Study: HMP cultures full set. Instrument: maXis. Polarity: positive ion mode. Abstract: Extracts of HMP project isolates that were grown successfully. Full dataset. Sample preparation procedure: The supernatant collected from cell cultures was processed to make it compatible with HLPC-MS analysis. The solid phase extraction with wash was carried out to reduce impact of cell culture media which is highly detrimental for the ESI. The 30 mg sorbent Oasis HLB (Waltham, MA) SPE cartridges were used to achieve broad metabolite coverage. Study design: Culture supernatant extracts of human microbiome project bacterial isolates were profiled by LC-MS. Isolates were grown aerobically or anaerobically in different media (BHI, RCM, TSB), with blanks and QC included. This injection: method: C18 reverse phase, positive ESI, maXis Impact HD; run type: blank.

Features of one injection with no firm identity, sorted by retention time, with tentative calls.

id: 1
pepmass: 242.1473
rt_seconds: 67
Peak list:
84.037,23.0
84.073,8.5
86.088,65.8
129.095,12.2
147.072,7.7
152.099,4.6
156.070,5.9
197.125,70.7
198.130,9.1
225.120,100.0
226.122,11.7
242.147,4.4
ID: Tentative composition C6H20N5O5+. May be an in-source fragment. Confidence 0.63.

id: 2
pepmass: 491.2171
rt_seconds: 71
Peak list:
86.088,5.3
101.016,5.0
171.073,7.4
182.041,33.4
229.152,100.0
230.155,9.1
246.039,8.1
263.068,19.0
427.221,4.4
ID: Fragments: 182.041 C3H8N3O6+, 101.016 C3H5N2S+. Likely formula C20H34N4O8S ([M+H]+, ion C20H35N4O8S+).

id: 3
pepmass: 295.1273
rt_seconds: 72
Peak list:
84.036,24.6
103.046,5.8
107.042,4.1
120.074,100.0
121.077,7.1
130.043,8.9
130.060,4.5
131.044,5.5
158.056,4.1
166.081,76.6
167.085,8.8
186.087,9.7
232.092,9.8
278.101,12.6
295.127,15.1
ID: Tentative composition C14H19N2O5+. Some main peaks are unassigned, so the spectrum may be mixed.

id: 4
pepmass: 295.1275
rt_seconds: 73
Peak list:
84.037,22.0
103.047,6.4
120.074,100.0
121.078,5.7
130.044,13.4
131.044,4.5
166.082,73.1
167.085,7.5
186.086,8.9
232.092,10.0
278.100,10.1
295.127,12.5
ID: Tentative composition C14H19N2O5+. Some main peaks are unassigned, so the spectrum may be mixed.

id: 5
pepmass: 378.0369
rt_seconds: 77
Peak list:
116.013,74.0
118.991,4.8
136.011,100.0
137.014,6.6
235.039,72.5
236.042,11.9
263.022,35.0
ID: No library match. Candidate ion formulas, none certain: C16H13FN3O3S2+ (score 0.69, explains 98%).

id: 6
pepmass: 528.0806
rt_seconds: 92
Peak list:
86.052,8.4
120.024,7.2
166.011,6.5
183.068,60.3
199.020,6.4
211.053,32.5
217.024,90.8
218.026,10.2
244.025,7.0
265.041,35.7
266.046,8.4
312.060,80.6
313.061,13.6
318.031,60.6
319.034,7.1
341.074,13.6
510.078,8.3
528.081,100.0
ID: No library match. Candidate ion formulas, none certain: C21H22NO13S+ (score 0.20, explains 90%).

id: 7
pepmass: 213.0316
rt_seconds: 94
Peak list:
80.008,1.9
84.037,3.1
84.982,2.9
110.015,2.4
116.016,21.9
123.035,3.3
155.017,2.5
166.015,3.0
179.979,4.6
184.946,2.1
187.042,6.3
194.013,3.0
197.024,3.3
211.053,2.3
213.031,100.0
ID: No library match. Candidate ion formulas, none certain: C8H9N2O3S+ (score 0.23, explains 42%).

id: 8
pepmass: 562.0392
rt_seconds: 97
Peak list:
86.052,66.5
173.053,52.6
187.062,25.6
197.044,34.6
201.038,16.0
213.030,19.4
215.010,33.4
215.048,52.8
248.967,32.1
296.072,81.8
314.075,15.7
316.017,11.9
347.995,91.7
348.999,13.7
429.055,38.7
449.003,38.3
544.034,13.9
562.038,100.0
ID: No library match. No formula scored well.

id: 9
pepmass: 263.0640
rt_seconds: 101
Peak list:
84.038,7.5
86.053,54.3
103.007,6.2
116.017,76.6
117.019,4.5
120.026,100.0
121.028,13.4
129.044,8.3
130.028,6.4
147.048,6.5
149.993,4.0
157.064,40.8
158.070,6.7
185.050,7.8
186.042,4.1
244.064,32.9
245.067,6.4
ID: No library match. Candidate ion formulas, none certain: C10H10F3N2O3+ (score 0.18, explains 82%).

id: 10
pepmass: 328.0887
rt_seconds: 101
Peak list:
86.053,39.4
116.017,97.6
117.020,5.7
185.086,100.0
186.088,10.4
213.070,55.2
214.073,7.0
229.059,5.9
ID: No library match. No formula scored well.

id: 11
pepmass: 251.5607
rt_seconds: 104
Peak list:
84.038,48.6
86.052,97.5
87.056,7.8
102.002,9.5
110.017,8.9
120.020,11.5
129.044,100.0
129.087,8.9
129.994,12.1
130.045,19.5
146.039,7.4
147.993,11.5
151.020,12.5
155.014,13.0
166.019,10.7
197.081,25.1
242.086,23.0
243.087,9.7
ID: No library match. No formula scored well.

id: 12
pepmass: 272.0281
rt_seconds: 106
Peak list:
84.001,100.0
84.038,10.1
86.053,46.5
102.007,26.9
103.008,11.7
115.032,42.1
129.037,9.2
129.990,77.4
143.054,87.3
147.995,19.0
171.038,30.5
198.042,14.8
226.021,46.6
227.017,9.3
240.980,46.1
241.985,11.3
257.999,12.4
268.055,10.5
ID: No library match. No formula scored well. Neutral losses: CH2O2 to 226.021.

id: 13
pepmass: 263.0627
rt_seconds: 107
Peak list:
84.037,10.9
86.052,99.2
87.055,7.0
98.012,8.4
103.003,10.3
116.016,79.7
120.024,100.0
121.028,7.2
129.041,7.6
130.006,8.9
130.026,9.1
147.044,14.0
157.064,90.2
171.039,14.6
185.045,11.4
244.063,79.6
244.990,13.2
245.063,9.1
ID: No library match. Candidate ion formulas, none certain: C13H9F2N2O2+ (score 0.15, explains 61%). By mass alone: 171.039 C6H7N2O4+, 103.003 C3H3O4+.

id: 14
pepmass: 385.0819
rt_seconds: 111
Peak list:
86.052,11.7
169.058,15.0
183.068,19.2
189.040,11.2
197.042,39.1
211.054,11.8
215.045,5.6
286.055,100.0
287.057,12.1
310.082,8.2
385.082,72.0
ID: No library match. Candidate ion formulas, none certain: C17H16F3N2O3S+ (score 0.45, explains 100%).

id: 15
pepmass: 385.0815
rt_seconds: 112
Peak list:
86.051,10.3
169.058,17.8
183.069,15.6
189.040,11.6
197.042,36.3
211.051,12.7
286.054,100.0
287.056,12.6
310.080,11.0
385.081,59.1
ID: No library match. Candidate ion formulas, none certain: C17H16F3N2O3S+ (score 0.29, explains 100%).
